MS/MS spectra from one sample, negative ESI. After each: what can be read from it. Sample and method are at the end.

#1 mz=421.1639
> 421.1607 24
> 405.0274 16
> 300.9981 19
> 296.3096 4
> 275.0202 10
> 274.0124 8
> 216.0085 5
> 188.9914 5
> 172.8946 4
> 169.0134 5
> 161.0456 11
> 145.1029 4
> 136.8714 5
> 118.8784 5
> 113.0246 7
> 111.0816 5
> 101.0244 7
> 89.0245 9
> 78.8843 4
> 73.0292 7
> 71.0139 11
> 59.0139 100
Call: Low-mass fragments fit 113.0246 C5H5O3-, 101.0244 C4H5O3-, 89.0245 C3H5O3-, 73.0292 C3H5O2-, 71.0139 C3H3O2-, 59.0139 C2H3O2-. Formula: undetermined. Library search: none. CE 27.5.

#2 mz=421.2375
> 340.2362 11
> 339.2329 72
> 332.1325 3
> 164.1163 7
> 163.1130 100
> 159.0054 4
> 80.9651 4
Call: Formula candidates: C19H37N2O6S- (94% of fragment height). Top candidate: [M-H]- of C19H38N2O6S. Under C19H37N2O6S-: fragments: 339.2329 C15H35N2O4S-, 163.1130 C11H15O-. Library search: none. CE 27.5.

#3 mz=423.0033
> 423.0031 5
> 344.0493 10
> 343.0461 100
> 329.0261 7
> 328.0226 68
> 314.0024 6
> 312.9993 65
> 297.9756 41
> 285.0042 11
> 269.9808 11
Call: [M-H]- of C17H12O11S; best candidate, uncertain: COc1cc2c(=O)oc3c(OC)c(OS(=O)(=O)O)cc4c(=O)oc(c1OC)c2c34. Likely class: Tannins. Confidence 0.56. CE 27.5.
Possible structures for C17H12O11S [M-H]- (probability): 0.56 COc1cc2c(=O)oc3c(OC)c(OS(=O)(=O)O)cc4c(=O)oc(c1OC)c2c34; 0.44 not listed
Assigned peaks: m/z 343.0461 C17H11O8- (loss of SO3); m/z 423.0031 C17H11O11S- (precursor)

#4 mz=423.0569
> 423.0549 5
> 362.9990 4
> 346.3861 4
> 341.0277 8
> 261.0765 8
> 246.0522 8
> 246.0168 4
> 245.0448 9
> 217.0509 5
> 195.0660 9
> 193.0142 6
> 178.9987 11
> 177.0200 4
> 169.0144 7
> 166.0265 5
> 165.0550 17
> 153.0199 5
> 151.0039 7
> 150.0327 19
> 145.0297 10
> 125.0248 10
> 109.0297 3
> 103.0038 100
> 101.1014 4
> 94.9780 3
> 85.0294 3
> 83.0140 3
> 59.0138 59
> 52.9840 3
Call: Tentative composition C18H15O12-. Confidence 0.60. CE 27.5.
Assigned peaks: m/z 59.0138 C2H3O2-; m/z 103.0038 C3H3O4-; m/z 125.0248 C6H5O3-; m/z 145.0297 C9H5O2-; m/z 150.0327 C8H6O3-•; m/z 153.0199 C7H5O4-; m/z 165.0550 C9H9O3-; m/z 169.0144 C7H5O5-; m/z 177.0200 C9H5O4-; m/z 193.0142 C9H5O5-; m/z 195.0660 C10H11O4-; m/z 217.0509 C12H9O4-; m/z 261.0765 C14H13O5- (loss of C4H2O7); m/z 423.0549 C18H15O12- (precursor)

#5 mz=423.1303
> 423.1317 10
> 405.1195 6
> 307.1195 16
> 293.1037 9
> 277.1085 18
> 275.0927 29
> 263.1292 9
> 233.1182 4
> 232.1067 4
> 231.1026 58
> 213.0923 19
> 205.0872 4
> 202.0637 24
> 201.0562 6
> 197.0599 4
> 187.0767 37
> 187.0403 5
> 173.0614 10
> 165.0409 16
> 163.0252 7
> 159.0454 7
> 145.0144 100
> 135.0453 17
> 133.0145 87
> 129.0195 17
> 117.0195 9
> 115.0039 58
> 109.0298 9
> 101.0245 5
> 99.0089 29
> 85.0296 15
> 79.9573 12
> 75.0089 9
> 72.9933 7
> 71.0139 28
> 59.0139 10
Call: Tentative composition C20H23O10-. Confidence 0.81. CE 27.5.
Assigned peaks: m/z 59.0139 C2H3O2-; m/z 71.0139 C3H3O2-; m/z 72.9933 C2HO3-; m/z 75.0089 C2H3O3-; m/z 85.0296 C4H5O2-; m/z 99.0089 C4H3O3-; m/z 101.0245 C4H5O3-; m/z 109.0298 C6H5O2-; m/z 115.0039 C4H3O4-; m/z 117.0195 C4H5O4-; m/z 129.0195 C5H5O4-; m/z 133.0145 C4H5O5-; m/z 135.0453 C8H7O2-; m/z 145.0144 C5H5O5-; m/z 159.0454 C10H7O2-; m/z 163.0252 C5H7O6-; m/z 165.0409 C5H9O6-; m/z 173.0614 C11H9O2-; m/z 187.0403 C11H7O3-; m/z 187.0767 C12H11O2-; m/z 201.0562 C12H9O3-; m/z 202.0637 C12H10O3-•; m/z 205.0872 C12H13O3-; m/z 213.0923 C14H13O2-; m/z 231.1026 C14H15O3- (loss of C6H8O7); m/z 263.1292 C15H19O4- (loss of C5H4O6); m/z 275.0927 C15H15O5- (loss of C5H8O5); m/z 277.1085 C15H17O5- (loss of C5H6O5); m/z 293.1037 C15H17O6- (loss of C5H6O4); m/z 307.1195 C16H19O6- (loss of C4H4O4); m/z 405.1195 C20H21O9- (loss of H2O); m/z 423.1317 C20H23O10- (precursor)

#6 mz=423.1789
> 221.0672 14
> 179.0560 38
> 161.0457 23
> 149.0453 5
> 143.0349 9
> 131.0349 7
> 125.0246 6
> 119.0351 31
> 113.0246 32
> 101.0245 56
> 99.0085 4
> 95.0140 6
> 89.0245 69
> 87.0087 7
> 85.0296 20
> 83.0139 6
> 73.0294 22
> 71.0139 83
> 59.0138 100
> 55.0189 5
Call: Formula candidates: C18H32O9P- (100% of fragment height). Top candidate: [M-H]- of C18H33O9P. Under C18H32O9P-: fragments: 179.0560 C6H11O6-, 161.0457 C6H9O5-, 149.0453 C5H9O5-, 143.0349 C6H7O4-, 131.0349 C5H7O4-, 125.0246 C6H5O3-, 119.0351 C4H7O4-, 113.0246 C5H5O3-, 101.0245 C4H5O3-, 99.0085 C4H3O3-, 95.0140 C5H3O2-, 89.0245 C3H5O3-, 87.0087 C3H3O3-, 85.0296 C4H5O2-, 83.0139 C4H3O2-, 73.0294 C3H5O2-, 71.0139 C3H3O2-, 59.0138 C2H3O2-, 55.0189 C3H3O-. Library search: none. CE 27.5.

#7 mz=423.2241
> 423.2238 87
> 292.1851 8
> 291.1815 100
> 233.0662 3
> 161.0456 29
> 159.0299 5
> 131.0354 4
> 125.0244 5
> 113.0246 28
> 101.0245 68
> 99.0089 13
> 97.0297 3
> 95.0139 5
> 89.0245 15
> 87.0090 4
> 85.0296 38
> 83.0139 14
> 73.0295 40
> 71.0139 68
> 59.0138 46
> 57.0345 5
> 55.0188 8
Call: Tentatively CCCCCCCCOC1OC(COC2OCC(O)C(O)C2O)C(O)C(O)C1O or a related isomer (C19H36O10, [M-H]-). Confidence 0.70. CE 27.5.
Assigned peaks: m/z 55.0188 C3H3O-; m/z 57.0345 C3H5O-; m/z 59.0138 C2H3O2-; m/z 71.0139 C3H3O2-; m/z 73.0295 C3H5O2-; m/z 83.0139 C4H3O2-; m/z 85.0296 C4H5O2-; m/z 87.0090 C3H3O3-; m/z 89.0245 C3H5O3-; m/z 95.0139 C5H3O2-; m/z 99.0089 C4H3O3-; m/z 101.0245 C4H5O3-; m/z 113.0246 C5H5O3-; m/z 125.0244 C6H5O3-; m/z 131.0354 C5H7O4-; m/z 159.0299 C6H7O5-; m/z 161.0456 C6H9O5-; m/z 291.1815 C14H27O6- (loss of C5H8O4); m/z 423.2238 C19H35O10- (precursor)

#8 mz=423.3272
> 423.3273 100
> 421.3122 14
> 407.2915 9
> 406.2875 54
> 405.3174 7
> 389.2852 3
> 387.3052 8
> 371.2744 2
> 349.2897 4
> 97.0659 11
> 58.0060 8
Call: Ion formula C29H43O2-; adduct and structure open. CE 27.5.

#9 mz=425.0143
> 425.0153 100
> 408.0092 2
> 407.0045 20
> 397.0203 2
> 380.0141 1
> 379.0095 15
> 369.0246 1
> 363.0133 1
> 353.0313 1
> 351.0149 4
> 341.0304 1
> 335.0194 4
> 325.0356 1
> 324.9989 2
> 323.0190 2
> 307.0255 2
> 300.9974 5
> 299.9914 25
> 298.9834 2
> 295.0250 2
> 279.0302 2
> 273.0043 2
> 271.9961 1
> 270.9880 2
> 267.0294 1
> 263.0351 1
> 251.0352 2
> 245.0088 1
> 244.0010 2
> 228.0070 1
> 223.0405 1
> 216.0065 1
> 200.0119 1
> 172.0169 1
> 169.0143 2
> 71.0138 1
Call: Precursor loses H2O to 407.0045, CH2O2 to 379.0095, C2H2O3 to 351.0149. Formula candidates: C14H10N4O10P- (96% of fragment height). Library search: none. CE 27.5.

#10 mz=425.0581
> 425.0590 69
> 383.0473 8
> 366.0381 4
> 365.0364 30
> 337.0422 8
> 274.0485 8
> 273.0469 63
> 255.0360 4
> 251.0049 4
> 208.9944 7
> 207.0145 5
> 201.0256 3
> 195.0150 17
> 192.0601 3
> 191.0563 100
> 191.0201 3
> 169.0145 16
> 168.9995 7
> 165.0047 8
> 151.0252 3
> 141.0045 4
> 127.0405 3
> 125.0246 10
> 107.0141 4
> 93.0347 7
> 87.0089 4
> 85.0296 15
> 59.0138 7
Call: Precursor loses C2H4O2 to 365.0364. Formula candidates: C14H17O15- (93% of fragment height); C15H21O10S2- (97% of fragment height). Top candidate: [M-H]- of C14H18O15. Under C14H17O15-: assigned ions: 383.0473 C12H15O14-, 365.0364 C12H13O13-, 337.0422 C11H13O12-, 273.0469 C7H13O11-, 251.0049 C7H7O10-, 208.9944 C5H5O9-, 207.0145 C6H7O8-, 195.0150 C5H7O8-, 191.0563 C7H11O6-, 169.0145 C7H5O5-, 168.9995 C3H5O8-, 165.0047 C4H5O7-, 141.0045 C2H5O7-, 125.0246 C6H5O3-, 93.0347 C6H5O-, 85.0296 C4H5O2-, 59.0138 C2H3O2-. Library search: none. CE 27.5.

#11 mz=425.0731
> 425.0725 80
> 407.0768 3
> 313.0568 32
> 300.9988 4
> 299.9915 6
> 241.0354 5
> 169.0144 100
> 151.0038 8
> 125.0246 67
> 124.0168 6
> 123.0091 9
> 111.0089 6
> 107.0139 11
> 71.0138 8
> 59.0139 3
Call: Tentatively O=C(OCC1OC(Oc2ccc(=O)oc2)C(O)C(O)C1O)c1cc(O)c(O)c(O)c1 or a related isomer (C18H18O12, [M-H]-). Confidence 0.50. CE 27.5.
Possible structures for C18H18O12 [M-H]- (probability): 0.22 O=C(OCC1OC(Oc2coccc2=O)C(O)C(O)C1O)c1cc(O)c(O)c(O)c1; 0.15 O=C(OCC1OC(Oc2ccc(=O)oc2)C(O)C(O)C1O)c1cc(O)c(O)c(O)c1; 0.63 not listed
Assigned peaks: m/z 71.0138 C3H3O2-; m/z 111.0089 C5H3O3-; m/z 125.0246 C6H5O3-; m/z 169.0144 C7H5O5-; m/z 241.0354 C10H9O7- (loss of C8H8O5); m/z 313.0568 C13H13O9- (loss of C5H4O3); m/z 425.0725 C18H17O12- (precursor)

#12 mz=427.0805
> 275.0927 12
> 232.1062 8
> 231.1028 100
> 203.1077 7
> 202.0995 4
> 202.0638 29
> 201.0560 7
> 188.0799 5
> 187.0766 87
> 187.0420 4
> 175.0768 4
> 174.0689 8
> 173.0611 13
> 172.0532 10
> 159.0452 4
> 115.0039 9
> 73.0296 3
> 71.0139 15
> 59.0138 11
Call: Tentative composition C19H20ClO9-. Confidence 0.65. CE 27.5.
Assigned peaks: m/z 59.0138 C2H3O2-; m/z 71.0139 C3H3O2-; m/z 115.0039 C4H3O4-; m/z 159.0452 C10H7O2-; m/z 173.0611 C11H9O2-; m/z 187.0766 C12H11O2-; m/z 201.0560 C12H9O3-; m/z 202.0638 C12H10O3-•; m/z 203.1077 C13H15O2-; m/z 231.1028 C14H15O3- (loss of C5H5ClO6); m/z 275.0927 C15H15O5- (loss of C4H5ClO4)

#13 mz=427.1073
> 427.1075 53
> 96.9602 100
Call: Formula candidates: C19H23O9S- (93% of fragment height). Top candidate: [M-H]- of C19H24O9S. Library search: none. CE 27.5.

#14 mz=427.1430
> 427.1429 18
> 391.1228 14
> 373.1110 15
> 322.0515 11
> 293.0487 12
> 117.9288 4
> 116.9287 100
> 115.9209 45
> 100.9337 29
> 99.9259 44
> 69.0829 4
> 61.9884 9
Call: Precursor loses 2 H2O to 391.1228, 3 H2O to 373.1110. Formula: undetermined. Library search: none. CE 27.5.

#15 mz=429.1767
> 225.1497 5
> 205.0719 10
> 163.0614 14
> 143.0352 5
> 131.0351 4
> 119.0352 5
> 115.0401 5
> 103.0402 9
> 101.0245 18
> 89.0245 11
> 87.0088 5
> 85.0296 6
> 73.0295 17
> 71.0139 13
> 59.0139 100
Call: [M-H]- of C20H30O10; probably 2-Phenylethyl D-rutinoside, CC1OC(OCC2OC(OCCc3ccccc3)C(O)C(O)C2O)C(O)C(O)C1O or a near isomer. Likely class: Organooxygen compounds. Confidence 0.81. CE 27.5.
Possible structures for C20H30O10 [M-H]- (probability): 0.36 2-Phenylethyl D-rutinoside, CC1OC(OCC2OC(OCCc3ccccc3)C(O)C(O)C2O)C(O)C(O)C1O; 0.64 not listed
Assigned peaks: m/z 59.0139 C2H3O2-; m/z 71.0139 C3H3O2-; m/z 73.0295 C3H5O2-; m/z 85.0296 C4H5O2-; m/z 87.0088 C3H3O3-; m/z 89.0245 C3H5O3-; m/z 101.0245 C4H5O3-; m/z 103.0402 C4H7O3-; m/z 115.0401 C5H7O3-; m/z 119.0352 C4H7O4-; m/z 131.0351 C5H7O4-; m/z 143.0352 C6H7O4-; m/z 163.0614 C6H11O5-; m/z 205.0719 C8H13O6-; m/z 225.1497 C13H21O3-

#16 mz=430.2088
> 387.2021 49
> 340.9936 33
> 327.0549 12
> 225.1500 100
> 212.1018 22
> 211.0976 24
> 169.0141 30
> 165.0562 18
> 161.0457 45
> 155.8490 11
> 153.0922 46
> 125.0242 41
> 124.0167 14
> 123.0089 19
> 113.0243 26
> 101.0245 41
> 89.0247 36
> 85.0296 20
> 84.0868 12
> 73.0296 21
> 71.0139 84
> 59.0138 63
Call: Tentative composition C20H32NO9-. Confidence 0.64. CE 27.5.
Assigned peaks: m/z 59.0138 C2H3O2-; m/z 71.0139 C3H3O2-; m/z 73.0296 C3H5O2-; m/z 85.0296 C4H5O2-; m/z 89.0247 C3H5O3-; m/z 101.0245 C4H5O3-; m/z 113.0243 C5H5O3-; m/z 124.0167 C6H4O3-•; m/z 125.0242 C6H5O3-; m/z 153.0922 C9H13O2-; m/z 161.0457 C6H9O5-; m/z 165.0562 C9H9O3-; m/z 169.0141 C7H5O5-; m/z 211.0976 C11H15O4-; m/z 225.1500 C13H21O3-; m/z 387.2021 C19H31O8- (loss of HNCO)

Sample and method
Source given for the study: Stachyurus yunnanensis
Acquired on: Q Exactive
Study: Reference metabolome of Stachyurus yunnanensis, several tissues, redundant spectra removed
